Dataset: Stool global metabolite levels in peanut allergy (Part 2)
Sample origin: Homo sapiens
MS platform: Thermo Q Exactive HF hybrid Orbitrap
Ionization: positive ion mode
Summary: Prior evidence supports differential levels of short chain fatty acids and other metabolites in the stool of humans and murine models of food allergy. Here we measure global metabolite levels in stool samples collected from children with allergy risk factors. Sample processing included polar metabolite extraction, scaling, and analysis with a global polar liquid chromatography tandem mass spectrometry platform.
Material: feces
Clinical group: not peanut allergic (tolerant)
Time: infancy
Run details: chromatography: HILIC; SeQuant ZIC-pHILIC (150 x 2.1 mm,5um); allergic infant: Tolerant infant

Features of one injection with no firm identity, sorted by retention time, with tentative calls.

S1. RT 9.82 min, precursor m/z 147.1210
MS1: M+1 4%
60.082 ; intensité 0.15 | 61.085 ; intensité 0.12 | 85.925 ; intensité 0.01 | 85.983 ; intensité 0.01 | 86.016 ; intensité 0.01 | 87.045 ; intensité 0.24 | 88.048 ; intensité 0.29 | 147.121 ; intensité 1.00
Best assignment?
Composition C7H16NO2+; not identified further. What was isolated is the M+1 isotope of that ion.

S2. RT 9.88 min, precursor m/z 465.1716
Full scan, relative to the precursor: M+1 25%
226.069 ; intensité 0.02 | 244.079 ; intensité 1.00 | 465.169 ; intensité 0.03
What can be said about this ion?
Tentative composition C16H30N2NaO12+.
Annotated peaks: 244.079 C8H15NNaO6+; 465.169 C16H30N2NaO12+ precursor

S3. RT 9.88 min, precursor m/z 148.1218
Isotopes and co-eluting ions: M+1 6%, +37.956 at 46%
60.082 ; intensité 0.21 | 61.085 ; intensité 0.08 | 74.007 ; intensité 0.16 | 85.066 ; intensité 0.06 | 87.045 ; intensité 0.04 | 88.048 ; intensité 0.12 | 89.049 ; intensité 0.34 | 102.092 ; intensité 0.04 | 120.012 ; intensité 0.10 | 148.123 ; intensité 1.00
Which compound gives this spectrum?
Neutral losses: C3H9N to 89.049. Fragments with one fitting formula: 102.092 C5H12NO+. Formula: undetermined. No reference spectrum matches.

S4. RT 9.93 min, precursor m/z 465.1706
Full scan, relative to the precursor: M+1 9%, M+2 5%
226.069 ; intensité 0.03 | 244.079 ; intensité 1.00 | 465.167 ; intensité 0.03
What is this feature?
Tentative composition C16H30N2NaO12+.
Annotated peaks: 244.079 C8H15NNaO6+; 465.167 C16H30N2NaO12+ precursor

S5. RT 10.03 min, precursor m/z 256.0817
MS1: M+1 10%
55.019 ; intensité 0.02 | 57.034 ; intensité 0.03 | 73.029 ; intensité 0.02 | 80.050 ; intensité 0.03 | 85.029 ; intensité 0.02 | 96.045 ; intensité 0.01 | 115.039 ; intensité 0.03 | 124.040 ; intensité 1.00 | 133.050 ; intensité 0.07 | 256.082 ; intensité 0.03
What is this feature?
[M]+ of C11H14NO6, probably ribosylnicotinic acid, O=C([O-])c1ccc[n+](C2OC(CO)C(O)C2O)c1. Likely class: Organooxygen compounds.
Annotated peaks: 124.040 C6H6NO2+ from *[n+]1cccc(C(=O)[O-])c1; 133.050 C5H9O4+ from *C1OC(CO)C(O)C1O; 256.082 C11H14NO6+ precursor
Possible structures for C11H13NO6 [M]+ (probability): ribosylnicotinic acid, O=C([O-])c1ccc[n+](C2OC(CO)C(O)C2O)c1, p=0.83; other, p=0.17

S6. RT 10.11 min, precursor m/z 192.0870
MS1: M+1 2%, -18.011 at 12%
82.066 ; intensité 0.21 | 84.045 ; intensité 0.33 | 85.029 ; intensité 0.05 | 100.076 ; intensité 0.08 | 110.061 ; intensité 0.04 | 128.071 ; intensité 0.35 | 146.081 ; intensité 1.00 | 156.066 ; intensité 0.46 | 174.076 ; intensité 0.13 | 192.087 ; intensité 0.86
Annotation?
Tentatively 2-(2-hydroxyethylamino)pentanedioic acid, O=C(O)CCC(NCCO)C(=O)O (C7H13NO5, [M+H]+). Likely class: Carboxylic acids and derivatives.
Annotated peaks: 82.066 C5H8N+ (loss of C2H6O5); 84.045 C4H6NO+ (loss of C3H8O4); 85.029 C4H5O2+ (loss of C3H9NO3); 100.076 C5H10NO+ (loss of C2H4O4); 110.061 C6H8NO+ (loss of CH6O4); 128.071 C6H10NO2+ (loss of CH2O2 + H2O); 146.081 C6H12NO3+ (loss of CH2O2); 156.066 C7H10NO3+ (loss of 2 H2O); 174.076 C7H12NO4+ (loss of H2O); 192.087 C7H14NO5+ precursor
Possible structures for C7H13NO5 [M+H]+ (probability): 2-(2-hydroxyethylamino)pentanedioic acid, O=C(O)CCC(NCCO)C(=O)O, p=0.68; CC(C(O)O)N1CC(O)C1C(=O)O (in silico), p=0.03; other, p=0.29

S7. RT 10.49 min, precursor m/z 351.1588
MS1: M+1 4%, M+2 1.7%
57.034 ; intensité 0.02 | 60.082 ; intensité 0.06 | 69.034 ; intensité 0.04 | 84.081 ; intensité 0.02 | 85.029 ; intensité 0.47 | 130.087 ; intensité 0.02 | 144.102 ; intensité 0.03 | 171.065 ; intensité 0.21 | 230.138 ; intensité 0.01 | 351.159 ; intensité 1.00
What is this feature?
Tentative composition C14H27N2O6S+.
Annotated peaks: 60.082 C3H10N+; 69.034 C4H5O+; 85.029 C4H5O2+; 144.102 C7H14NO2+; 171.065 C8H11O4+ (loss of C6H16N2O2S); 351.159 C14H27N2O6S+ precursor
Possible structures for C14H26N2O6S [M+H]+ (probability): CC(CC(=O)OC(CC(=O)[O-])C[N+](C)(C)C)SCC(N)C(=O)O (in silico), p=0.12; other, p=0.88

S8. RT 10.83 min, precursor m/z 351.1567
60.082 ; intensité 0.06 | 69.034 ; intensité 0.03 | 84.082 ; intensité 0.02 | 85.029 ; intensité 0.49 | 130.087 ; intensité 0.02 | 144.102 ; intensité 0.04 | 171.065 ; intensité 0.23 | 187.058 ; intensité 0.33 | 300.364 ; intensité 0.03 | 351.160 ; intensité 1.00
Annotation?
Tentative composition C14H27N2O6S+. The spectrum may be mixed.
Annotated peaks: 60.082 C3H10N+; 69.034 C4H5O+; 84.082 C5H10N+; 85.029 C4H5O2+; 130.087 C6H12NO2+; 144.102 C7H14NO2+; 171.065 C8H11O4+ (loss of C6H16N2O2S); 187.058 C12H11S+ (loss of C2H16N2O6); 351.160 C14H27N2O6S+ precursor
Possible structures for C14H26N2O6S [M+H]+ (probability): CC(CC(=O)OC(CC(=O)[O-])C[N+](C)(C)C)SCC(N)C(=O)O (in silico), p=0.12; other, p=0.88

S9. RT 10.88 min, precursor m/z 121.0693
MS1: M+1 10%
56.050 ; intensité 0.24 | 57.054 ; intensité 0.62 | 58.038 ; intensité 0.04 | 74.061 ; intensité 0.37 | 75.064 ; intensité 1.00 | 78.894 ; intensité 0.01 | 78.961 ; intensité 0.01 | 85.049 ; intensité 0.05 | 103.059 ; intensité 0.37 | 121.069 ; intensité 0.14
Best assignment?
Composition C4H10NO3+; not identified further. What was isolated is the M+1 isotope of that ion.

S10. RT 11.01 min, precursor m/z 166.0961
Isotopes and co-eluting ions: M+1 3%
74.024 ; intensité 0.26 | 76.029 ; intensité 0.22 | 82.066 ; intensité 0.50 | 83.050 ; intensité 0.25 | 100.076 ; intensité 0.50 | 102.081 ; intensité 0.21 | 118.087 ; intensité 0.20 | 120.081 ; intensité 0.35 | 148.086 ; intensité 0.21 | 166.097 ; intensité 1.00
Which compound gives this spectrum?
Neutral losses: H2O to 148.086, CH2O2 + H2O to 102.081. Fragments with one fitting formula: 120.081 C8H10N+, 118.087 C5H12NO2+, 100.076 C5H10NO+, 83.050 C5H7O+, 82.066 C5H8N+. Formula: undetermined. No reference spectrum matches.

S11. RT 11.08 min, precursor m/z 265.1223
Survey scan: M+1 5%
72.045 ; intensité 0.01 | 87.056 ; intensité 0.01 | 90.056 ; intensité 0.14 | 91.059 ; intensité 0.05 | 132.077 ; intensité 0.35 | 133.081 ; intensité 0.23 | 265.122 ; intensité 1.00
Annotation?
Tentatively Creatine riboside, CN(CC(=O)O)C(N)=NC1OC(CO)C(O)C1O (C9H17N3O6, [M+H]+). What was isolated is the M+1 isotope of that ion.

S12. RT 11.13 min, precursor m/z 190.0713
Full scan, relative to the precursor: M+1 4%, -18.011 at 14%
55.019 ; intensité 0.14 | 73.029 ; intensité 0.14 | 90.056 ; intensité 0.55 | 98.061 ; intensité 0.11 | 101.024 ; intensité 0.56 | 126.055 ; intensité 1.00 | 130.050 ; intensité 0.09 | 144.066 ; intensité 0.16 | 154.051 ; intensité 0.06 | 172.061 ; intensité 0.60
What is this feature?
Tentatively 4-(1-carboxyethylamino)-4-oxobutanoic acid, CC(NC(=O)CCC(=O)O)C(=O)O (C7H11NO5, [M+H]+). Likely class: Carboxylic acids and derivatives.
Annotated peaks: 55.019 C3H3O+ (loss of C4H9NO4); 73.029 C3H5O2+ (loss of C4H7NO3); 90.056 C3H8NO2+ (loss of C4H4O3); 98.061 C5H8NO+ (loss of C2H4O4); 101.024 C4H5O3+ (loss of C3H7NO2); 126.055 C6H8NO2+ (loss of CH2O2 + H2O); 130.050 C5H8NO3+ (loss of C2H4O2); 144.066 C6H10NO3+ (loss of CH2O2); 154.051 C7H8NO3+ (loss of 2 H2O); 172.061 C7H10NO4+ (loss of H2O)
Possible structures for C7H11NO5 [M+H]+ (probability): 4-(1-carboxyethylamino)-4-oxobutanoic acid, CC(NC(=O)CCC(=O)O)C(=O)O, p=0.66; other, p=0.34

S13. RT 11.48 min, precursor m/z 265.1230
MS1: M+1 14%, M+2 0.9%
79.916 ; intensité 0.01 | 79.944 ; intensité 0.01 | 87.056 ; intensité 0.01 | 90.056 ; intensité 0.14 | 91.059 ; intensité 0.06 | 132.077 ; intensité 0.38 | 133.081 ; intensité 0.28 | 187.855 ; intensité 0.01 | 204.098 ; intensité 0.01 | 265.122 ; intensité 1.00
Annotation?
Neutral losses: C5H8O4 to 133.081. Fragments with one fitting formula: 90.056 C3H8NO2+. Formula: undetermined. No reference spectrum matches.

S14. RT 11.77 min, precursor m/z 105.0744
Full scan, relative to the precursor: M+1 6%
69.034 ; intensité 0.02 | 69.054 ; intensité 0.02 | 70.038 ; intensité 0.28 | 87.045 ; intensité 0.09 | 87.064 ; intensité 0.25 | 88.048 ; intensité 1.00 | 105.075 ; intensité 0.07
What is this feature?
Neutral losses: NH3 to 88.048, H2O to 87.064, H2O + NH3 to 70.038. Formula: undetermined. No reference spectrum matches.

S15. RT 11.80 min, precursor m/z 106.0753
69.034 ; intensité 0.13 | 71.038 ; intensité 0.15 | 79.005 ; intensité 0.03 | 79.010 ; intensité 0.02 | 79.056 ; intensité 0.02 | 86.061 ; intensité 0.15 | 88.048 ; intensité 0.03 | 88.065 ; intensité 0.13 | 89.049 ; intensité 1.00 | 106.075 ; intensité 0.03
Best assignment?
Neutral losses: NH3 to 89.049, H2O to 88.065, H2O + NH3 to 71.038. Formula: undetermined. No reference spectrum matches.

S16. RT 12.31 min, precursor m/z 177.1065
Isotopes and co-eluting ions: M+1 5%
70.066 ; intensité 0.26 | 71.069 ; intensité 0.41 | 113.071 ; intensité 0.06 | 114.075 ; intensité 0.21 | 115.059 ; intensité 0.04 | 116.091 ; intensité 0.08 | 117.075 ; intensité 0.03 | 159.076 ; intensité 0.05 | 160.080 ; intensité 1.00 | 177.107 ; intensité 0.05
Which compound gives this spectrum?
Composition C6H14N3O3+; not identified further. What was isolated is the M+1 isotope of that ion.

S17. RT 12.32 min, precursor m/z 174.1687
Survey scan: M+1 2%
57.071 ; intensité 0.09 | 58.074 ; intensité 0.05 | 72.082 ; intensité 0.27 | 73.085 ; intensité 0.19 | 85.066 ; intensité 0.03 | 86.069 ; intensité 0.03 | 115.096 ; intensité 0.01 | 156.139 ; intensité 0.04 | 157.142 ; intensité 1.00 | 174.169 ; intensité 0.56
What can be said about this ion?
Composition C9H21N2O+; not identified further. What was isolated is the M+1 isotope of that ion.

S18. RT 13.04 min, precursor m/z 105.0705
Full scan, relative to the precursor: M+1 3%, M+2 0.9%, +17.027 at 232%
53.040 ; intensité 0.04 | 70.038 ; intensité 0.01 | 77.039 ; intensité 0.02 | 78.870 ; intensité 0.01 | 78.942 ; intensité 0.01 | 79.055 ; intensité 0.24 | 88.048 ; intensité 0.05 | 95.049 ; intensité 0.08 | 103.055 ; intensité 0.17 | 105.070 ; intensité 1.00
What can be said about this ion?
Composition C8H9+; not identified further.

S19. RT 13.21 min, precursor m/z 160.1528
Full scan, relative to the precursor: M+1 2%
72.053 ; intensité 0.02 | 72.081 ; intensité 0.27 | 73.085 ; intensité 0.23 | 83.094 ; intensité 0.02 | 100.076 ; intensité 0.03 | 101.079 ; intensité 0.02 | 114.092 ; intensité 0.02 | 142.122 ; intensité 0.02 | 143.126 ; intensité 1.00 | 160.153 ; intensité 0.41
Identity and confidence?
Composition C8H19N2O+; not identified further. What was isolated is the M+1 isotope of that ion.

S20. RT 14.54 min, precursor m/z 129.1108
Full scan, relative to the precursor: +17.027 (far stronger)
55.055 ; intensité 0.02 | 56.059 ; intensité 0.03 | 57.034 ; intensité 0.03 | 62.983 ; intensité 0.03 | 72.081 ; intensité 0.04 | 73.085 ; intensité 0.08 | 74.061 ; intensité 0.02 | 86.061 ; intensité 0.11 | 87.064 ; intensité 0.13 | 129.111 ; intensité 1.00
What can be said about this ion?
Tentative composition C7H14NO+. What was isolated is the M+1 isotope of that ion.

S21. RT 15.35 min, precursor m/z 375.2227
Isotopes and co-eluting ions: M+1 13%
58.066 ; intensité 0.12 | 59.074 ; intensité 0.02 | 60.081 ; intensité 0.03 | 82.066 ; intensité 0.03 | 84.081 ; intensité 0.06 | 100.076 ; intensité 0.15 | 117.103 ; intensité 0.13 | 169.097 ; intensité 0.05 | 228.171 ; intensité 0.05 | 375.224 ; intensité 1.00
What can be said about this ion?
Tentative composition C16H31N4O6+. Likely class: Carboxylic acids and derivatives. A better scan would help confirm this.
Annotated peaks: 58.066 C3H8N+; 60.081 C3H10N+; 82.066 C5H8N+; 84.081 C5H10N+; 100.076 C5H10NO+; 117.103 C5H13N2O+; 169.097 C8H13N2O2+; 228.171 C11H22N3O2+ (loss of C5H9NO4); 375.224 C16H31N4O6+ precursor

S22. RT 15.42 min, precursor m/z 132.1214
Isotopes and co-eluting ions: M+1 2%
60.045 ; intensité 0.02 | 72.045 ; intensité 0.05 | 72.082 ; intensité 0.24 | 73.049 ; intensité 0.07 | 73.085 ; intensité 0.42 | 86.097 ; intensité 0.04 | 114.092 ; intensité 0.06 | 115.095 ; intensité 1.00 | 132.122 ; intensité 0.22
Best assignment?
Composition C6H15N2O+; not identified further. What was isolated is the M+1 isotope of that ion.

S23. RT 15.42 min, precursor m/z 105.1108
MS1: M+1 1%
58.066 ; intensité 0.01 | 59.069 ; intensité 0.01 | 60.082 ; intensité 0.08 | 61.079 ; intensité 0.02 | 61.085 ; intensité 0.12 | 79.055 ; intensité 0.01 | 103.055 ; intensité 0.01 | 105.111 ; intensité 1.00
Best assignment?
Tentative composition C5H14NO+. What was isolated is the M+1 isotope of that ion.

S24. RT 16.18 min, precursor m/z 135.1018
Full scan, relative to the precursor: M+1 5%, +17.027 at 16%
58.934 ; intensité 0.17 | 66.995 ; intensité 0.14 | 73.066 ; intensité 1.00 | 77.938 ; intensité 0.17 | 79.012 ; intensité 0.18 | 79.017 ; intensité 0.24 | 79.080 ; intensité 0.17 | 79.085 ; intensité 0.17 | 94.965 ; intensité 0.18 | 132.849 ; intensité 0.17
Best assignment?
C6H15O3+; most likely C6H14O3 as [M+H]+. No structure assigned. Some main peaks are unassigned, so the spectrum may be mixed.

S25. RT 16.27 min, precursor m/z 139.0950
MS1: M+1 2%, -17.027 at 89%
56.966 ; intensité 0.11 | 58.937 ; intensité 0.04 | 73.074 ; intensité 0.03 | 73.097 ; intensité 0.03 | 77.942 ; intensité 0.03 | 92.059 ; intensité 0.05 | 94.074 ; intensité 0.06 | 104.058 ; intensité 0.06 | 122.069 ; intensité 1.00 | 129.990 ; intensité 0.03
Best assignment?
Composition C8H12NO+; not identified further. What was isolated is the M+1 isotope of that ion.

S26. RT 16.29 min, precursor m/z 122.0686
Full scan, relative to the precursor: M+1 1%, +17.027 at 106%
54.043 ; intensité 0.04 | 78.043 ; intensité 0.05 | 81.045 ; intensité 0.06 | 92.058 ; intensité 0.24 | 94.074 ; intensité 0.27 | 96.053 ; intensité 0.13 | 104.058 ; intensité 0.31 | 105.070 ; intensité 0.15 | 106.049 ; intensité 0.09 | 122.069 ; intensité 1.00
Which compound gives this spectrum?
Tentative composition C8H9O+. What was isolated is the M+1 isotope of that ion.

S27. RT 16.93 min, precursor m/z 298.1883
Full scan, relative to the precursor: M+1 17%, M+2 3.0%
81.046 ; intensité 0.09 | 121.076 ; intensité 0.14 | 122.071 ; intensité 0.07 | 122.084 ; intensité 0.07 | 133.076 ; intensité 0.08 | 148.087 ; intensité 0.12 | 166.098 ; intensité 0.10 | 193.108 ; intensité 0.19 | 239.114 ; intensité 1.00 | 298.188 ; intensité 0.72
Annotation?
[M]+ of C13H24N5O3, probably Diphthamide, C[N+](C)(C)C(CCc1nc(CC(N)C(=O)O)c[nH]1)C(N)=O.
Annotated peaks: 81.046 C4H5N2+; 121.076 C7H9N2+ (loss of C6H15N3O3); 122.071 C6H8N3+ (loss of C7H16N2O3); 133.076 C8H9N2+ (loss of C5H15N3O3); 148.087 C8H10N3+ (loss of C5H14N2O3); 166.098 C8H12N3O+ (loss of C5H12N2O2); 193.108 C9H13N4O+ (loss of C4H11NO2); 239.114 C10H15N4O3+ from *C(CCc1nc(CC(N)C(=O)O)c[nH]1)C(N)=O; 298.188 C13H24N5O3+ precursor
Possible structures for C13H24N5O3 [M]+ (probability): Diphthamide, C[N+](C)(C)C(CCc1nc(CC(N)C(=O)O)c[nH]1)C(N)=O, p=0.72; other, p=0.28

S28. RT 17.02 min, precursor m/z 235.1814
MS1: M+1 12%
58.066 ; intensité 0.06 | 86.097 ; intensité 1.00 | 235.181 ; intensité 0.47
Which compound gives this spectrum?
C14H23N2O+; most likely C14H22N2O as [M+H]+. No structure assigned.
Annotated peaks: 58.066 C3H8N+ (loss of C11H15NO); 86.097 C5H12N+ (loss of C9H11NO); 235.181 C14H23N2O+ precursor

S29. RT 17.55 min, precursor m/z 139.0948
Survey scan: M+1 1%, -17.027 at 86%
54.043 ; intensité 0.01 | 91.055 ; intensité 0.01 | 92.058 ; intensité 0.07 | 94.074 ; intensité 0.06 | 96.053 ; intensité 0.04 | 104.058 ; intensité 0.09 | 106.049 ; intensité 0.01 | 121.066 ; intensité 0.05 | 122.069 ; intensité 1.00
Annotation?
Composition C8H12NO+; not identified further. What was isolated is the M+1 isotope of that ion.

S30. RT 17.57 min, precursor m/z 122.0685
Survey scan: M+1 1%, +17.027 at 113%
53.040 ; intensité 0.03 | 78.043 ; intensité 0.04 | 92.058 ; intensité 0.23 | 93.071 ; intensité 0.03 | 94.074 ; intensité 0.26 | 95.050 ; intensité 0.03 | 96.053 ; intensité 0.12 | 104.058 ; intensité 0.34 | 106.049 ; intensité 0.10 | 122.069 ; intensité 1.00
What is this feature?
Composition C8H9O+; not identified further. What was isolated is the M+1 isotope of that ion.
